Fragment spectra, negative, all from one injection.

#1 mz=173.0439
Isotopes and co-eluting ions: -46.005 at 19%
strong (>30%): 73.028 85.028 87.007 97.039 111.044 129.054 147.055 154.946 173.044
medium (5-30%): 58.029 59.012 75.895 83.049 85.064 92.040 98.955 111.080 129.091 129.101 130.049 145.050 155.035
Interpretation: Best ion formula, uncertain: C7H9O5-. The call may need more than this one scan. Much of the strong signal is not assigned to this ion. Retention 4.1 min. Collision energy 35.

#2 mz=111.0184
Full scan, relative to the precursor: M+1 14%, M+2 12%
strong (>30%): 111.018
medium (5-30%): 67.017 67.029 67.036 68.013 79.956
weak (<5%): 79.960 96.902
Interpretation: Reads as inorganic or metal-containing ion. A better scan would help confirm this. Confidence 0.78. Retention 4.2 min. Collision energy 35.

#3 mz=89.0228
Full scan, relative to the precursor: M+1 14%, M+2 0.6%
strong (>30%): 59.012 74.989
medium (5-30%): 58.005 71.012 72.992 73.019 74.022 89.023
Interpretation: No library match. No confident formula. Neutral losses: H2O to 71.012, CH2O to 59.012. Retention 4.2 min. Collision energy 35.

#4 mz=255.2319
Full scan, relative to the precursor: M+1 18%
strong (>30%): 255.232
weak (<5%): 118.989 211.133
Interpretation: Best ion formula, uncertain: C16H31O2-. A better scan would help confirm this. Retention 4.3 min. Collision energy 35.

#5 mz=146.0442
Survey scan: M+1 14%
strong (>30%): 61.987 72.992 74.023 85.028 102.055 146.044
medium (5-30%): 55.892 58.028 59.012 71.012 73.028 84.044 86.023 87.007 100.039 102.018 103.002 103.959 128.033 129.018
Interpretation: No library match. No confident formula. Neutral losses: NH3 to 129.018, CO2 to 102.055, CH2O2 to 100.039, C2H4O2 to 86.023. Retention 4.4 min. Collision energy 35.

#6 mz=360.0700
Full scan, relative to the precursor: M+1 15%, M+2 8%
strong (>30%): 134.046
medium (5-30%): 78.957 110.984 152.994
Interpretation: [M-H]- of C11H16N5O7P, probably COP(=O)(O)OCC1OC(n2cnc3c(N)ncnc32)C(O)C1O. Confidence 0.72. Retention 4.4 min. Collision energy 35.
Peaks: 134.046 C4H8NO4-
Candidates for C11H16N5O7P [M-H]-, with the chance of each: COP(=O)(O)OCC1OC(n2cnc3c(N)ncnc32)C(O)C1O 72%; COP(=O)(O)OC1C(CO)OC(n2cnc3c(N)ncnc32)C1O 3%; none of these 25%

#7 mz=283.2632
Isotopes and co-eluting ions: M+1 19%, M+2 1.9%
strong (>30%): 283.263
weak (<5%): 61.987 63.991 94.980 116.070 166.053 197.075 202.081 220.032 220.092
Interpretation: Best ion formula, uncertain: C18H35O2-. Retention 4.5 min. Collision energy 35.

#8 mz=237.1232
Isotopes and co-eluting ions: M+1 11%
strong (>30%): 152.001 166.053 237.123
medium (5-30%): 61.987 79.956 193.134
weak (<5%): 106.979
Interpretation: Best ion formula, uncertain: C12H17N2O3-. A better scan would help confirm this. Retention 4.5 min. Collision energy 35.

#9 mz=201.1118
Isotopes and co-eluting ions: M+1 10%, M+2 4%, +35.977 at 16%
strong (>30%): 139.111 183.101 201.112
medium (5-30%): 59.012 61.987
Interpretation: Best ion formula, uncertain: C10H17O4-. The call may need more than this one scan. Retention 4.5 min. Collision energy 35.

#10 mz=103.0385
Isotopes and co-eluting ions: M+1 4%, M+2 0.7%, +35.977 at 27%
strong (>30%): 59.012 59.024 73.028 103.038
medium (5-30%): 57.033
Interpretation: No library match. No confident formula. Neutral losses: CH2O to 73.028, CH2O2 to 57.033. Retention 4.6 min. Collision energy 35.

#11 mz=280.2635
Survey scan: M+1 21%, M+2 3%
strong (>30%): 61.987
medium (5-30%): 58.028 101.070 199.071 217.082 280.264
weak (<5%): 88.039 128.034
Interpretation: Best ion formula, uncertain: C18H34NO-. A better scan would help confirm this. Much of the strong signal is not assigned to this ion. Retention 4.6 min. Collision energy 35.

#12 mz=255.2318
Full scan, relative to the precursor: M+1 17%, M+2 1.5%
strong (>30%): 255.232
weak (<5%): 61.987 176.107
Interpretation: Best ion formula, uncertain: C16H31O2-. A better scan would help confirm this. Retention 4.7 min. Collision energy 35.

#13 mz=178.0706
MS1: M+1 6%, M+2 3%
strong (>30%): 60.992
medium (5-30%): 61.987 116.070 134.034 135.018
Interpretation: Best ion formula, uncertain: C6H12NO5-. This ion alone may not settle the call. Much of the strong signal is not assigned to this ion. Retention 4.7 min. Collision energy 35.

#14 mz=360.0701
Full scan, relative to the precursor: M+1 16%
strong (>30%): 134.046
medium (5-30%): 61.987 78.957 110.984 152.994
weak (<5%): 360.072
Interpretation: [M-H]- of C11H16N5O7P, probably COP(=O)(O)OCC1OC(n2cnc3c(N)ncnc32)C(O)C1O. Class: Purine nucleotides. Confidence 0.72. Retention 4.8 min. Collision energy 35.
Peaks: 360.072 precursor; 134.046 C4H8NO4-
Candidates for C11H16N5O7P [M-H]-, with the chance of each: COP(=O)(O)OCC1OC(n2cnc3c(N)ncnc32)C(O)C1O 72%; COP(=O)(O)OC1C(CO)OC(n2cnc3c(N)ncnc32)C1O 3%; none of these 25%

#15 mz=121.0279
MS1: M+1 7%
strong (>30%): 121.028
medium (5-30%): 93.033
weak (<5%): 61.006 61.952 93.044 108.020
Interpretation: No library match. No confident formula. Neutral losses: CO to 93.033, C2H4O2 to 61.006. Low-mass fragments fit 108.020 C4H2N3O-. Retention 4.8 min. Collision energy 35.

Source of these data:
Organism or sample type: Mus musculus
Mass spectrometer: Thermo Q Exactive Orbitrap
Preparation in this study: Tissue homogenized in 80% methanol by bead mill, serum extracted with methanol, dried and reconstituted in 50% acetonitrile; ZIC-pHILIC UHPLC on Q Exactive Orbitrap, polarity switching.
Genotype: Akita diabetic dam
Health: diabetic pregnancy (hyperglycemic)
Treatment: 13C-glucose infusion of dam for 3 hours
Time: embryonic day 10
Material: fetal heart
Project: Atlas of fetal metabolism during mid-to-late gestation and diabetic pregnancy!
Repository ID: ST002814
